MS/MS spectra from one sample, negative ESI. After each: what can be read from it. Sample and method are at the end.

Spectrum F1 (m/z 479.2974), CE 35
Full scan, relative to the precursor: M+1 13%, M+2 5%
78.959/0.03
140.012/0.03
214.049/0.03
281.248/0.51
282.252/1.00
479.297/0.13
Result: Composition C23H45NO7P-; not identified further. The selected precursor is its M+1 isotope peak. Elutes at 11.2 min.

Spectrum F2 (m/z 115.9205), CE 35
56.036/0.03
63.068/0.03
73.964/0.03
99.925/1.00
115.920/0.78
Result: Reads as inorganic or metal-containing ion. Confidence 0.65. Elutes at 11.2 min.

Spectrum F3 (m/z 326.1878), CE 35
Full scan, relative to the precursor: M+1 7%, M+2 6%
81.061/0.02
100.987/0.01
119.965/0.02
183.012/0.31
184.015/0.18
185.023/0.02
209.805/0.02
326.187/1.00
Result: [M-H]- of C18H30O3S; a weak lead is 4-dodecan-6-ylbenzenesulfonic acid, CCCCCCC(CCCCC)c1ccc(S(=O)(=O)O)cc1 or something close to it. Class: Benzene and substituted derivatives. The selected precursor is its M+1 isotope peak. Confidence 0.51. Elutes at 11.2 min.

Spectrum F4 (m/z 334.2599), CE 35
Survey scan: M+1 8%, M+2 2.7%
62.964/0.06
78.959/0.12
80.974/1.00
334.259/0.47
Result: C18H38O3P-; most likely C18H39O3P as [M-H]-. No structure assigned. The selected precursor is its M+1 isotope peak. Confidence 0.88. Elutes at 11.2 min.

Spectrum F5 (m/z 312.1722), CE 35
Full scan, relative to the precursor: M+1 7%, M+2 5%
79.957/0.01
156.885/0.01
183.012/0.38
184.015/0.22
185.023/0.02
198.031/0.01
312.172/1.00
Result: C17H27O3S-; most likely C17H28O3S as [M-H]-. No structure assigned. Class: Benzene and substituted derivatives. The selected precursor is its M+1 isotope peak. Confidence 0.93. Elutes at 11.2 min.

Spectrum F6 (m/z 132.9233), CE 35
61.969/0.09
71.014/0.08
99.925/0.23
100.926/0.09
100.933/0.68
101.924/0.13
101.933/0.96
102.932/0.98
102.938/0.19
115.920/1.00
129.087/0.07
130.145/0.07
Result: Reads as inorganic or metal-containing ion. Confidence 0.80. Elutes at 11.2 min.

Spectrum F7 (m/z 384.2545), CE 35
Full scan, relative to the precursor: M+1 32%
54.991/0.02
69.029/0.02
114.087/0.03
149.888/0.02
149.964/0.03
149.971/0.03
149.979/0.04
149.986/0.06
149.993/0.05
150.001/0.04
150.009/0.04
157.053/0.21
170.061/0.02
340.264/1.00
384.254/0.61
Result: C24H34NO3-; most likely C24H35NO3 as [M-H]-. No structure assigned. A better scan would help confirm this. Confidence 0.92. Elutes at 11.2 min.
Peak formulas, by exact mass: 384.254 C24H34NO3- (precursor); 340.264 C23H34NO-; 157.053 C10H7NO-•

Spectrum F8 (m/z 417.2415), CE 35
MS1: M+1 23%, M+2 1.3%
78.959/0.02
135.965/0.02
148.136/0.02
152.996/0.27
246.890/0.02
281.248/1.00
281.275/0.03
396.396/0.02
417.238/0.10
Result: [M-H]- of C21H39O6P; a weak lead is CPA(18:1(9Z)/0:0), CCCCCCCCC=CCCCCCCCC(=O)OCC1COP(=O)(O)O1 or something close to it. Class: Glycerophospholipids. Confidence 0.66. Elutes at 11.2 min.
Peak formulas, by exact mass: 417.238 C21H38O6P- (precursor); 281.248 C18H33O2-; 152.996 C3H6O5P-
Structure candidates for C21H39O6P [M-H]-, most likely first: 0.66 CPA(18:1(9Z)/0:0), CCCCCCCCC=CCCCCCCCC(=O)OCC1COP(=O)(O)O1; 0.34 other

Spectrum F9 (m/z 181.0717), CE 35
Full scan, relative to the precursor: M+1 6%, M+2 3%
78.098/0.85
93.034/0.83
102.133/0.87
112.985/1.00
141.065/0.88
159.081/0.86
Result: Ion formula probably C6H13O6-. Much of the strong signal is not assigned to this ion. Elutes at 11.1 min.

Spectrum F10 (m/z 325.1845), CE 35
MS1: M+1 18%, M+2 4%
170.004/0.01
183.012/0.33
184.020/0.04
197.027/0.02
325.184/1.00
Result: [M-H]- of C18H30O3S; a weak lead is 4-dodecan-6-ylbenzenesulfonic acid, CCCCCCC(CCCCC)c1ccc(S(=O)(=O)O)cc1 or something close to it. Class: Benzene and substituted derivatives. Confidence 0.52. Elutes at 11.1 min.
Peak formulas, by exact mass: 325.184 C18H29O3S- (precursor); 197.027 C9H9O3S-; 184.020 C8H8O3S-•; 183.012 C8H7O3S-
Structure candidates for C18H30O3S [M-H]-, most likely first: 0.30 4-dodecan-3-ylbenzenesulfonic acid, CCCCCCCCCC(CC)c1ccc(S(=O)(=O)O)cc1; 0.09 4-dodecan-2-ylbenzenesulfonic acid, CCCCCCCCCCC(C)c1ccc(S(=O)(=O)O)cc1; 0.03 4-dodecan-6-ylbenzenesulfonic acid, CCCCCCC(CCCCC)c1ccc(S(=O)(=O)O)cc1; 0.03 4-(4,6,8-trimethylnonan-3-yl)benzenesulfonic acid, CCC(c1ccc(S(=O)(=O)O)cc1)C(C)CC(C)CC(C)C; 0.55 other

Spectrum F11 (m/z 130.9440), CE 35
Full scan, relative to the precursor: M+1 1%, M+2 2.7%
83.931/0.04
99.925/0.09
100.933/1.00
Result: Reads as inorganic or metal-containing ion. Confidence 0.80. Elutes at 11.1 min.

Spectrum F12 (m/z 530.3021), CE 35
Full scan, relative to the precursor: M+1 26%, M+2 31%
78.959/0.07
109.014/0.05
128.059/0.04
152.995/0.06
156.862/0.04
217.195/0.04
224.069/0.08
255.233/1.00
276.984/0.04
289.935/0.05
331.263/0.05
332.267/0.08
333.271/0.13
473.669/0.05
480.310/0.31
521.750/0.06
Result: Likely the lipid LPC 16:0 (C24H50NO7P, [M+Cl]-). Confidence 0.81. Elutes at 11.2 min.
Peak formulas, by exact mass: 331.263 C22H35O2-; 255.233 C16H31O2-; 217.195 C16H25-

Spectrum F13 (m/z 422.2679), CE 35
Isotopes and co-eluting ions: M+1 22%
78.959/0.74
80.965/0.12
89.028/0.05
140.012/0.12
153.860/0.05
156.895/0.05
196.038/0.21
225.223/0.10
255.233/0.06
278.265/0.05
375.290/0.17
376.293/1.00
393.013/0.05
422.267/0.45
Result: Composition C20H41NO6P-; not identified further. A better scan would help confirm this. Elutes at 11.2 min.

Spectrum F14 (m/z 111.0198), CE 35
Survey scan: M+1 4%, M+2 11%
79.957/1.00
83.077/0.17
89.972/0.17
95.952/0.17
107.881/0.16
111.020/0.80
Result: Reads as inorganic or metal-containing ion. Confidence 0.65. Elutes at 11.2 min.

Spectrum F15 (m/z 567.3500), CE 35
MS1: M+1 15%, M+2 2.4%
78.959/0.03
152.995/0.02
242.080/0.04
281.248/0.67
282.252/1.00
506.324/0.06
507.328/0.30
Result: Composition C27H53NO9P-; not identified further. The selected precursor is its M+1 isotope peak. Elutes at 11.1 min.

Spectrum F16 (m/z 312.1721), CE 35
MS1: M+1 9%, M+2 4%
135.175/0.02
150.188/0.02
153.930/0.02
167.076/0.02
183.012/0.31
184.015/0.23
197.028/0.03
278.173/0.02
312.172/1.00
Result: C17H27O3S-; most likely C17H28O3S as [M-H]-. No structure assigned. Class: Benzene and substituted derivatives. The selected precursor is its M+1 isotope peak. Confidence 0.93. Elutes at 11.1 min.

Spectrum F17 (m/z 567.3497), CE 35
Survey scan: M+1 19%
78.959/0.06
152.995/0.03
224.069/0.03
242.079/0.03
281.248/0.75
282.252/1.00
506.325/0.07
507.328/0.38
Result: Composition C27H53NO9P-; not identified further. The selected precursor is its M+1 isotope peak. Elutes at 11.2 min.

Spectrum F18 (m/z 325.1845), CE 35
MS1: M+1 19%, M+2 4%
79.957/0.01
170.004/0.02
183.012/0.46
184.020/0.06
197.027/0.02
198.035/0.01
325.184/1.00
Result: [M-H]- of C18H30O3S; a weak lead is 4-dodecan-6-ylbenzenesulfonic acid, CCCCCCC(CCCCC)c1ccc(S(=O)(=O)O)cc1 or something close to it. Class: Benzene and substituted derivatives. Confidence 0.52. Elutes at 11.2 min.
Peak formulas, by exact mass: 325.184 C18H29O3S- (precursor); 197.027 C9H9O3S-; 184.020 C8H8O3S-•; 183.012 C8H7O3S-
Structure candidates for C18H30O3S [M-H]-, most likely first: 0.30 4-dodecan-3-ylbenzenesulfonic acid, CCCCCCCCCC(CC)c1ccc(S(=O)(=O)O)cc1; 0.09 4-dodecan-2-ylbenzenesulfonic acid, CCCCCCCCCCC(C)c1ccc(S(=O)(=O)O)cc1; 0.03 4-dodecan-6-ylbenzenesulfonic acid, CCCCCCC(CCCCC)c1ccc(S(=O)(=O)O)cc1; 0.03 4-(4,6,8-trimethylnonan-3-yl)benzenesulfonic acid, CCC(c1ccc(S(=O)(=O)O)cc1)C(C)CC(C)CC(C)C; 0.55 other

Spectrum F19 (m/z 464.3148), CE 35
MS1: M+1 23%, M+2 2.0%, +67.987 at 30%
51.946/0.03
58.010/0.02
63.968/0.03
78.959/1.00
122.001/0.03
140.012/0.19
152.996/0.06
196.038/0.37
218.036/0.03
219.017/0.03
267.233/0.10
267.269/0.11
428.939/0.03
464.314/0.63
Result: C23H47NO6P-; most likely C23H48NO6P as [M-H]-. No structure assigned. Class: Glycerophospholipids. Confidence 0.99. Elutes at 11.2 min.
Peak formulas, by exact mass: 464.314 C23H47NO6P- (precursor); 267.269 C18H35O-; 267.233 C17H31O2-; 196.038 C5H11NO5P-; 152.996 C3H6O5P-; 140.012 C2H7NO4P-; 78.959 O3P-

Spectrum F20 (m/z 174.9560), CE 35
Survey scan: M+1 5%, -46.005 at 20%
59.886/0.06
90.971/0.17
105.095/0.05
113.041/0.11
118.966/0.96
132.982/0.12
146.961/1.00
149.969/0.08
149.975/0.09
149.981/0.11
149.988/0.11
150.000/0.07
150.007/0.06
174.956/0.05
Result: Likely calcium adduct ion: CaC3H3O6-. Confidence 0.89. Elutes at 11.2 min.

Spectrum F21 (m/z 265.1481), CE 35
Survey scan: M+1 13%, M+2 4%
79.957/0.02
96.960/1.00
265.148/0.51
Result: C12H25O4S-; most likely C12H26O4S as [M-H]-. No structure assigned. Class: Organic sulfuric acids and derivatives. Confidence 0.86. Elutes at 11.2 min.
Peak formulas, by exact mass: 265.148 C12H25O4S- (precursor); 96.960 HO4S-
Structure candidates for C12H26O4S [M-H]-, most likely first: 0.30 Dodecyl sulfate, CCCCCCCCCCCCOS(=O)(=O)O; 0.06 dodecan-6-yl hydrogen sulfate, CCCCCCC(CCCCC)OS(=O)(=O)O; 0.06 dodecan-5-yl hydrogen sulfate, CCCCCCCC(CCCC)OS(=O)(=O)O; 0.04 7-methylundecyl hydrogen sulfate, CCCCC(C)CCCCCCOS(=O)(=O)O; 0.04 2-methylundecyl hydrogen sulfate, CCCCCCCCCC(C)COS(=O)(=O)O; 0.50 other

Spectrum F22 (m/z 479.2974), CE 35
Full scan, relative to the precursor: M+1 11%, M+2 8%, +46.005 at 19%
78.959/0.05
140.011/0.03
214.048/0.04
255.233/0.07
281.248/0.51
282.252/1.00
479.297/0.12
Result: Composition C23H45NO7P-; not identified further. The selected precursor is its M+1 isotope peak. Elutes at 11.1 min.

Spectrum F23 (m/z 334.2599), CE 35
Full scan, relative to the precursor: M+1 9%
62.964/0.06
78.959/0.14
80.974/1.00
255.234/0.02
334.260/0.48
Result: C18H38O3P-; most likely C18H39O3P as [M-H]-. No structure assigned. The selected precursor is its M+1 isotope peak. Confidence 0.88. Elutes at 11.1 min.

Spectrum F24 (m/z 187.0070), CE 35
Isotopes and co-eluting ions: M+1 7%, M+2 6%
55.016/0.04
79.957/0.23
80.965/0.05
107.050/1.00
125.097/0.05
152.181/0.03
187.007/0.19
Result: Likely p-Cresol sulfate, Cc1ccc(OS(=O)(=O)O)cc1 (C7H8O4S, [M-H]-). Class: Organic sulfuric acids and derivatives. Confidence 0.73. Elutes at 11.1 min.
Peak formulas, by exact mass: 187.007 C7H7O4S- (precursor); 107.050 C7H7O-; 80.965 HO3S-
Structure candidates for C7H8O4S [M-H]-, most likely first: 0.73 p-Cresol sulfate, Cc1ccc(OS(=O)(=O)O)cc1; 0.05 o-cresol sulfate, Cc1ccccc1OS(=O)(=O)O; 0.22 other

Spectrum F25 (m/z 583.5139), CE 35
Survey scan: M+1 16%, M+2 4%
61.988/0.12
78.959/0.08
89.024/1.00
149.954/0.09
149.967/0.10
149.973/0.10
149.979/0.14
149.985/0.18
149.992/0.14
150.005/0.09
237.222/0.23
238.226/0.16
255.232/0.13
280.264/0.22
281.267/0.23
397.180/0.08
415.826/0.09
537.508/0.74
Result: Composition C35H68NO5-; not identified further. Class: Sphingolipids. The selected precursor is its M+1 isotope peak. Confidence 0.91. Elutes at 11.1 min.

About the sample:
Species: Homo sapiens
Instrument: Thermo Fusion Tribrid Orbitrap
Preparation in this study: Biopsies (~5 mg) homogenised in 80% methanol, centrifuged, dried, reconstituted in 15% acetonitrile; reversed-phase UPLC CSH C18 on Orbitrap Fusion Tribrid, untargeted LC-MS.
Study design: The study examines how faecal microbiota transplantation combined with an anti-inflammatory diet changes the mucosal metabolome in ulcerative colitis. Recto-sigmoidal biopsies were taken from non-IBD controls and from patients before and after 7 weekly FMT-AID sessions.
Material: colon biopsy
Clinical group: ulcerative colitis
Treatment: before FMT-AID
Run details: factor: Pre-FMT
Title: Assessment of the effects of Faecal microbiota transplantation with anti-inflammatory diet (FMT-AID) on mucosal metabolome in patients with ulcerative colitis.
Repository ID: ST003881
